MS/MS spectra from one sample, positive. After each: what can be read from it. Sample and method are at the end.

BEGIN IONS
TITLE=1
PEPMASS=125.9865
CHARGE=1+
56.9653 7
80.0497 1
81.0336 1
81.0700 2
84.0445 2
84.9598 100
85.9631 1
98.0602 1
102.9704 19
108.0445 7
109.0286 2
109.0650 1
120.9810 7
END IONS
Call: Reads as calcium adduct ion (CaC3H4NO2+). Eluted at 2.7 min.

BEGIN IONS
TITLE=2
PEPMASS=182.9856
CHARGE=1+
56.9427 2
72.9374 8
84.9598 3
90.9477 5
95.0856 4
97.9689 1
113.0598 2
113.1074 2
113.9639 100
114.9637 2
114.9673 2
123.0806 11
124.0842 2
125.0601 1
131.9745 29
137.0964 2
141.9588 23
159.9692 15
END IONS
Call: Likely inorganic or metal-containing ion. Eluted at 2.7 min.

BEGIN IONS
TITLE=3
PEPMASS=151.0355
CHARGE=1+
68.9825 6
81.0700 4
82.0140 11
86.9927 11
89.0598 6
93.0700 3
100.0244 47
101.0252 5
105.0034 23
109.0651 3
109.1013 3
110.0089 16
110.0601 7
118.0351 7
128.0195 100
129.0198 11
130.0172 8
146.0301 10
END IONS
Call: Reads as magnesium adduct ion (MgC5H7N2O2+). Eluted at 2.7 min.

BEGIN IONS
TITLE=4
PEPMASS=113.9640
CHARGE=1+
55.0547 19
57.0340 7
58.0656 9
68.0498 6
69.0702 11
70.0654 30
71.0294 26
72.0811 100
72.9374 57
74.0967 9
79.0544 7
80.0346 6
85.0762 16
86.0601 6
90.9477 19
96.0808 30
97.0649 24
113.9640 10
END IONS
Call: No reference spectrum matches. No confident formula. Eluted at 2.7 min.

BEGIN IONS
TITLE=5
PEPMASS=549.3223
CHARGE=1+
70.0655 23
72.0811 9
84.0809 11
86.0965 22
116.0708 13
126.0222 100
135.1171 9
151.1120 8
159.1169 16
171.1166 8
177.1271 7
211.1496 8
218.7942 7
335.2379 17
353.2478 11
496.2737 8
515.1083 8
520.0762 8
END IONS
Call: Tentative composition C26H49N2O8S+. This ion alone may not settle the call. Eluted at 2.8 min.
Annotated peaks: 496.2737: C26H42NO6S+ (2 H2O + NH3 lost) | 177.1271: C12H17O+ | 171.1166: C13H15+ | 159.1169: C12H15+ | 151.1120: C10H15O+ | 135.1171: C10H15+ | 126.0222: C2H8NO3S+ | 116.0708: C5H10NO2+ | 86.0965: C5H12N+ | 84.0809: C5H10N+ | 72.0811: C4H10N+ | 70.0655: C4H8N+

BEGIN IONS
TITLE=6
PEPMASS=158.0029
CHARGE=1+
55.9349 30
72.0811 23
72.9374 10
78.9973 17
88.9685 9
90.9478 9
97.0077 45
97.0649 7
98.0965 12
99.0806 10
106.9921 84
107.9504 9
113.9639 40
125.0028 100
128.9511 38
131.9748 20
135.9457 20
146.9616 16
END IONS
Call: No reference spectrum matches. No confident formula. Eluted at 2.8 min.

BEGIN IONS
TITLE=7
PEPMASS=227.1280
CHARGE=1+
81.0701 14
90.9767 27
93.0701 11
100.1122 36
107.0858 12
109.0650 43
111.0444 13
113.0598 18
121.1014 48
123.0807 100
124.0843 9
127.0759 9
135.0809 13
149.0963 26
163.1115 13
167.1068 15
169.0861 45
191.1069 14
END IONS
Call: Likely formula C12H18O4 ([M+H]+, ion C12H19O4+). Eluted at 2.9 min.
Annotated peaks: 191.1069: C12H15O2+ (2 H2O lost) | 169.0861: C9H13O3+ (C3H6O lost) | 167.1068: C10H15O2+ (C2H4O2 lost) | 163.1115: C11H15O+ (CH2O2 + H2O lost) | 149.0963: C10H13O+ (C2H6O3 lost) | 135.0809: C9H11O+ (C3H8O3 lost) | 127.0759: C7H11O2+ | 123.0807: C8H11O+ | 121.1014: C9H13+ | 113.0598: C6H9O2+ | 111.0444: C6H7O2+ | 109.0650: C7H9O+ | 107.0858: C8H11+ | 93.0701: C7H9+ | 81.0701: C6H9+

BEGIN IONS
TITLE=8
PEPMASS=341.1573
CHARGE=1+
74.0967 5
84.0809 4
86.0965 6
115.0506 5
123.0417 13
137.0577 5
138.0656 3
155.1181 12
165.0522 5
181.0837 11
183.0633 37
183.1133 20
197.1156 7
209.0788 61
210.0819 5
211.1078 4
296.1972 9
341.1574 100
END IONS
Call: Likely formula C15H26O7 ([M+Na]+, ion C15H26NaO7+). This scan alone may not settle the call. Eluted at 2.9 min.
Annotated peaks: 341.1574: C15H26NaO7+ precursor | 209.0788: C9H14NaO4+ | 197.1156: C9H18NaO3+ | 183.0633: C7H12NaO4+ | 181.0837: C8H14NaO3+ | 165.0522: C7H10NaO3+ | 137.0577: C6H10NaO2+ | 123.0417: C5H8NaO2+

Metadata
Source: Mus musculus
Instrument: Q Exactive
Treatment: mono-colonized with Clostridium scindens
Material: feces
Title: Mono-Colonized GF Reporter Mice
Repository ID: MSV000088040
